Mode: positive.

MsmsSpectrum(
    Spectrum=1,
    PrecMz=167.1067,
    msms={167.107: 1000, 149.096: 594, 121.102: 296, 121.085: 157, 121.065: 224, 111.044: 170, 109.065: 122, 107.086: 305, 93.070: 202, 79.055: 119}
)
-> Ion C10H15O2+, likely [M+H]+ of C10H14O2; structure open. Retention 12.2 min.

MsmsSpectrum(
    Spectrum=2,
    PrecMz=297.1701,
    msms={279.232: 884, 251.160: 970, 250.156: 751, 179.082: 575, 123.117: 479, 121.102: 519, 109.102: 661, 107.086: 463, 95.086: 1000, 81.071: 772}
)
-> Fragments with one fitting formula: 123.117 C9H15+, 121.102 C9H13+, 109.102 C8H13+, 95.086 C7H11+, 81.071 C6H9+. Retention 12.8 min.

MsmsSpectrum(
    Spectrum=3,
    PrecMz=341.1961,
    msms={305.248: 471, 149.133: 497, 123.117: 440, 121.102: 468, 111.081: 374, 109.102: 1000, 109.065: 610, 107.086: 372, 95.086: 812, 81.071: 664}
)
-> Ion C18H29O6+, likely [M+H]+ of C18H28O6; structure open. Retention 12.2 min.

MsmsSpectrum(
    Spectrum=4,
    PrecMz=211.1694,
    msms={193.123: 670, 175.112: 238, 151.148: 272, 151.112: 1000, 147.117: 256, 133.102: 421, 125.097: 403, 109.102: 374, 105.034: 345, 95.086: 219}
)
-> Ion C13H23O2+, likely [M+H]+ of C13H22O2; structure open. Retention 12.2 min.

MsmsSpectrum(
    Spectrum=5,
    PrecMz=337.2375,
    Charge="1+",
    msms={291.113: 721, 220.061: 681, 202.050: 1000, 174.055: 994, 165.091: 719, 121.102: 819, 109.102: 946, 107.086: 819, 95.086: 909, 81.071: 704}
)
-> Ion C20H33O4+, likely [M+H]+ of C20H32O4; structure open. Retention 12.2 min.

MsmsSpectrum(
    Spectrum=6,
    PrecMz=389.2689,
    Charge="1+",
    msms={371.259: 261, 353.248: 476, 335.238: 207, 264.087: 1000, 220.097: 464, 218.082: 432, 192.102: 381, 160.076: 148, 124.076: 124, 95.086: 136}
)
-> Fragments: 371.259 C24H35O3+, 353.248 C24H33O2+, 335.238 C24H31O+, 95.086 C7H11+. Composition C24H37O4+; not identified further. Some main peaks are unassigned, so the spectrum may be mixed. Retention 12.9 min.

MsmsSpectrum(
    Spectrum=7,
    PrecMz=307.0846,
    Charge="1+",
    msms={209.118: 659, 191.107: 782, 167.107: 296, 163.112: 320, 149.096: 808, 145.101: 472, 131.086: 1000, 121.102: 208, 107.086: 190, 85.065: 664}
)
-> Tentative composition C12H19O7S+. Retention 12.6 min.
Chance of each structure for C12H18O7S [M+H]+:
- Sulfo jasmonate, O=C(O)CC1CCC(=O)C1CC=CCCOS(=O)(=O)O 0.24
- CC(C=CCC1C(=O)CCC1CC(=O)O)OS(=O)(=O)O 0.06
- something else 0.70

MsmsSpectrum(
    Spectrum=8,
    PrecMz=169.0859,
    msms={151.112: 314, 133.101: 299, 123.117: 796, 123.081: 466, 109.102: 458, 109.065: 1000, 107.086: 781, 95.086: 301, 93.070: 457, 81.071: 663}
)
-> Ion C9H13O3+, likely [M+H]+ of C9H12O3; structure open. Retention 12.4 min.

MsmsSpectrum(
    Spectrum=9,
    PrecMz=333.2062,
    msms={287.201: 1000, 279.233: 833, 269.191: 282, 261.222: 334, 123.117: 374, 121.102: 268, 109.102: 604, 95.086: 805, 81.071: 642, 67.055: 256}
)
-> Ion C20H29O4+, likely [M+H]+ of C20H28O4; structure open. Retention 12.6 min.
Chance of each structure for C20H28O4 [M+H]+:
- Gibberellin A12, C=C1CC23CC1CCC2C1(C)CCCC(C)(C(=O)O)C1C3C(=O)O 0.09
- pinusolidic acid, C=C1CCC2C(C)(C(=O)O)CCCC2(C)C1CCC1=CCOC1=O 0.03
- something else 0.88

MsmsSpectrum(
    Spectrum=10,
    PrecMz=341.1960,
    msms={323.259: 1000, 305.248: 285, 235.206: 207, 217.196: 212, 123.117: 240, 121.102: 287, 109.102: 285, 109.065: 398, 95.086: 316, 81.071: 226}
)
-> Fragment formulas: 123.117 C9H15+, 121.102 C9H13+, 109.102 C8H13+, 109.065 C7H9O+, 95.086 C7H11+, 81.071 C6H9+. Tentative composition C18H29O6+. Retention 12.7 min.

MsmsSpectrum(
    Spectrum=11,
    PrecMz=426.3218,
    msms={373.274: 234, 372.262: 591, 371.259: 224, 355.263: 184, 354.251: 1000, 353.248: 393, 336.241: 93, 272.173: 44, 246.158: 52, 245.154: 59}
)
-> Fragments: 373.274 C24H37O3+, 355.263 C24H35O2+. Tentative composition C24H44NO5+. Some main peaks are unassigned, so the spectrum may be mixed. Retention 12.8 min.

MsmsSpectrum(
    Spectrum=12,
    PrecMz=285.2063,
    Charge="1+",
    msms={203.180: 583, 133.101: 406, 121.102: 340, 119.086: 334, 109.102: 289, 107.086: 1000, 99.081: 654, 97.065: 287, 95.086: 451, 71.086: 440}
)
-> Ion C16H29O4+, likely [M+H]+ of C16H28O4; structure open. Retention 12.8 min.

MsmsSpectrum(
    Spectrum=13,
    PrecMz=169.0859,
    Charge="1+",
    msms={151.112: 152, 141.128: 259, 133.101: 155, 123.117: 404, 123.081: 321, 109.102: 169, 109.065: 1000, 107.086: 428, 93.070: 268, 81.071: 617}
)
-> Ion C9H13O3+, likely [M+H]+ of C9H12O3; structure open. Retention 12.7 min.

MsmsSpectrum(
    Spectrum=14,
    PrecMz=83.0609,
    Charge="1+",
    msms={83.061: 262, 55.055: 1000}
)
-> Ion C4H7N2+, likely [M+H]+ of C4H6N2; structure open. Retention 12.5 min.

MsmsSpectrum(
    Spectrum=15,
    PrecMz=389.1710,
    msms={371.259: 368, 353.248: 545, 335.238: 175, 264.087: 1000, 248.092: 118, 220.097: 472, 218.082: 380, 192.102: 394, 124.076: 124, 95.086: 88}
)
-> Assigned ions: 264.087 C13H14NO5+, 220.097 C12H14NO3+, 192.102 C11H14NO2+. Ion C20H25N2O6+, likely [M+H]+ of C20H24N2O6; structure open. Retention 12.9 min.

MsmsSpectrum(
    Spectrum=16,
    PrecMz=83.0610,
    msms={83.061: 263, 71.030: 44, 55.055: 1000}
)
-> Ion C4H7N2+, likely [M+H]+ of C4H6N2; structure open. Retention 12.2 min.

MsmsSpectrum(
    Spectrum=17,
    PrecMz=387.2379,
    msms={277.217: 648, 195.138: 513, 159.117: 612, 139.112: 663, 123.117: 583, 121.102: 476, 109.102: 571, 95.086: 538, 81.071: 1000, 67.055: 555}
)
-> Fragments: 277.217 C18H29O2+, 139.112 C9H15O+, 81.071 C6H9+. Tentative composition C20H35O7+. Retention 12.5 min.

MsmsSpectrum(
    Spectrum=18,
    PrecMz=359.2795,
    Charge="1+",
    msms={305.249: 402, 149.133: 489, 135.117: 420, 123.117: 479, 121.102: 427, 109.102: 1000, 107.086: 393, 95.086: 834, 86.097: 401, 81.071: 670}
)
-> Losses from the precursor: 3 H2O to 305.249. Fragments with one fitting formula: 149.133 C11H17+, 123.117 C9H15+, 109.102 C8H13+, 95.086 C7H11+, 81.071 C6H9+. Retention 12.3 min.

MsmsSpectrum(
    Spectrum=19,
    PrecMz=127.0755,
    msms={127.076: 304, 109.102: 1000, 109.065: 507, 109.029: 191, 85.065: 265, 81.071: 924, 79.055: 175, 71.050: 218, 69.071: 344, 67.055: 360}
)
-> Ion C7H11O2+, likely [M+H]+ of C7H10O2; structure open. Retention 12.2 min.

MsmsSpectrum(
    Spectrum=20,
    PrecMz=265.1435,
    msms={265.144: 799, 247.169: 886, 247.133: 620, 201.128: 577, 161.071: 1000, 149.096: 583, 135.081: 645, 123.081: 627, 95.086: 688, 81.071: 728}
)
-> Ion C15H21O4+, likely [M+H]+ of C15H20O4; structure open. Retention 12.6 min.

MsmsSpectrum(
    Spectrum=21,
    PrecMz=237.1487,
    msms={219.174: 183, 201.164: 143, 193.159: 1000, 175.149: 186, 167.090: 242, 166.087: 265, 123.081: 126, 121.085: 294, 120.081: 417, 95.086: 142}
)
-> Losses from the precursor: CO2 to 193.159. Fragments with one fitting formula: 95.086 C7H11+. Retention 12.2 min.

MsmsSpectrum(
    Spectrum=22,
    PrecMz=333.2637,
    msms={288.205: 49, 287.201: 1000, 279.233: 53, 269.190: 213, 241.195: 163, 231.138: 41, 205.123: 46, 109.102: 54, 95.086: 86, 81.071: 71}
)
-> Tentative composition C18H37O5+. This scan alone may not settle the call. Some main peaks are unassigned, so the spectrum may be mixed. Retention 12.6 min.

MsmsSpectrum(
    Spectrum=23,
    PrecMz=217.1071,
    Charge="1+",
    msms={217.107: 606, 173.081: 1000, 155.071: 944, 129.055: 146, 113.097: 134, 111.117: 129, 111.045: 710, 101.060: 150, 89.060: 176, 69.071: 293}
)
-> Fragment formulas: 173.081 C8H13O4+, 155.071 C8H11O3+, 111.045 C6H7O2+, 101.060 C5H9O2+, 89.060 C4H9O2+, 69.071 C5H9+. Ion C10H17O5+, likely [M+H]+ of C10H16O5; structure open. Retention 12.9 min.
Chance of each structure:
- Lactone G (AA-DEG), O=C1CCCCC(=O)OCCOCCO1 as [M+H]+ 0.30
- bis(2-hydroxyethyl) hexanedioate, O=C(CCCCC(=O)OCCO)OCCO as [M+H-H2O]+ 0.10
- 6-[2-(2-hydroxyethoxy)ethoxy]-6-oxohexanoic acid, O=C(O)CCCCC(=O)OCCOCCO as [M+H-H2O]+ 0.09
- something else 0.51

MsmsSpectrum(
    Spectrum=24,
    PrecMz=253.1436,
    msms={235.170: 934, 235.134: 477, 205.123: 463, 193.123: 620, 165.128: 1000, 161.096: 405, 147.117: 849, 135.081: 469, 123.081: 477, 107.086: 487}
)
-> Losses from the precursor: H2O to 235.134, C2H4O2 to 193.123, C6H10O4 to 107.086. Fragments with one fitting formula: 147.117 C11H15+, 107.086 C8H11+. Retention 12.1 min.

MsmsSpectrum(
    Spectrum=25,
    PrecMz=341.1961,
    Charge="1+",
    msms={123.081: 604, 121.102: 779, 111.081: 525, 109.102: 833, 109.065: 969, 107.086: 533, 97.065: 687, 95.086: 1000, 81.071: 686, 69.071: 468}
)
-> Assigned ions: 121.102 C9H13+, 109.102 C8H13+, 109.065 C7H9O+, 97.065 C6H9O+, 95.086 C7H11+, 81.071 C6H9+. Tentative composition C18H29O6+. Retention 13.0 min.

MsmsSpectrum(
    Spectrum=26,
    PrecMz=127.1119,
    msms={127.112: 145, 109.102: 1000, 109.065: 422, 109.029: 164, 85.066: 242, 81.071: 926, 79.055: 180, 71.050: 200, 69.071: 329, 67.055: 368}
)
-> Ion C8H15O+, likely [M+H]+ of C8H14O; structure open. Retention 12.2 min.

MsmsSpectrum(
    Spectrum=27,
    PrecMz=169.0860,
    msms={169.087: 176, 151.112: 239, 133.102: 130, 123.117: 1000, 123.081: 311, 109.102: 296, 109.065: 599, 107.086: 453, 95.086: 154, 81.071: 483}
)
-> Fragments: 123.081 C8H11O+, 109.065 C7H9O+, 107.086 C8H11+, 81.071 C6H9+. Ion C9H13O3+, likely [M+H]+ of C9H12O3; structure open. Retention 12.1 min.

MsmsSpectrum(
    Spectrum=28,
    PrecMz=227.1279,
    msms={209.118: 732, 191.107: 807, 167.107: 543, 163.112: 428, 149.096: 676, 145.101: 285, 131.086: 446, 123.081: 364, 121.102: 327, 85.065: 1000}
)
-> [M+H]+ of C12H18O4; probably 12-hydroxyjasmonic acid, O=C(O)CC1CCC(=O)C1CC=CCCO or a near isomer. Likely class: Fatty Acyls. Retention 12.8 min.
Chance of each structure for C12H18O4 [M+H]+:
- 12-hydroxyjasmonic acid, O=C(O)CC1CCC(=O)C1CC=CCCO 0.42
- 5-[2-(5-acetyloxolan-2-yl)ethyl]oxolan-2-one, CC(=O)C1CCC(CCC2CCC(=O)O2)O1 0.03
- something else 0.55

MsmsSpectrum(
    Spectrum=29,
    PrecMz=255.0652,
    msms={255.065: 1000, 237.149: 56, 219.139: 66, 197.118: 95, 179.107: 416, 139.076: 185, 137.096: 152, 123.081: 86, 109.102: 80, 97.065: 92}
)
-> Tentative composition C15H11O4+. Another ion of the same compound would help confirm this. Retention 12.6 min.

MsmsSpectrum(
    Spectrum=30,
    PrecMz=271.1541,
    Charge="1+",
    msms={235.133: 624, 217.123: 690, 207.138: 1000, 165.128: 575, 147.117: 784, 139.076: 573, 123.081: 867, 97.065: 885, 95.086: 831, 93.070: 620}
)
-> Ion C14H23O5+, likely [M+H]+ of C14H22O5; structure open. Retention 12.2 min.

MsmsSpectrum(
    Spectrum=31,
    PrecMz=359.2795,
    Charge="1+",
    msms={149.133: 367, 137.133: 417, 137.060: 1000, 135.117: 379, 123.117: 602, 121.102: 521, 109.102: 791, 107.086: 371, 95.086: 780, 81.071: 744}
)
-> Fragments with one fitting formula: 123.117 C9H15+, 121.102 C9H13+, 109.102 C8H13+, 95.086 C7H11+, 81.071 C6H9+. Retention 12.9 min.

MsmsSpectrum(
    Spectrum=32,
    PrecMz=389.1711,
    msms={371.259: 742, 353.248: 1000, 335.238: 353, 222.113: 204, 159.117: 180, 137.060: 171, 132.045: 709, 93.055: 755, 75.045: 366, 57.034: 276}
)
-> Tentative composition C20H25N2O6+. This scan alone may not settle the call. Retention 12.7 min.

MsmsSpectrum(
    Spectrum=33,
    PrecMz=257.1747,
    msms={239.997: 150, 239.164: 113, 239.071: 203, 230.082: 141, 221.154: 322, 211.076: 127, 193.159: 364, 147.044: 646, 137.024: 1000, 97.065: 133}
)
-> Ion C14H25O4+, likely [M+H]+ of C14H24O4; structure open. Retention 12.1 min.

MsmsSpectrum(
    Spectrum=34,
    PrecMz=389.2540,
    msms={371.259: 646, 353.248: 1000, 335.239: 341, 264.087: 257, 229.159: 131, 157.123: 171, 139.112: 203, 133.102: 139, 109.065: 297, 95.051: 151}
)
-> Fragments with one fitting formula: 133.102 C10H13+. Retention 12.8 min.

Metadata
Organism or sample type: Mus musculus
MS platform: Q-Exactive
Study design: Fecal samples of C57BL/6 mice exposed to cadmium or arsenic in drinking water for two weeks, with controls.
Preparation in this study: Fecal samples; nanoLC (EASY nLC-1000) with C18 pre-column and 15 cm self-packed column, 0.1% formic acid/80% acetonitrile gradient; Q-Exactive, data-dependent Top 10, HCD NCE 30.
Sample metadata: method: nanoLC Q-Exactive positive DDA; medium: drinking water; strain: C57BL/6; time: 2 weeks exposure; material: feces
Study: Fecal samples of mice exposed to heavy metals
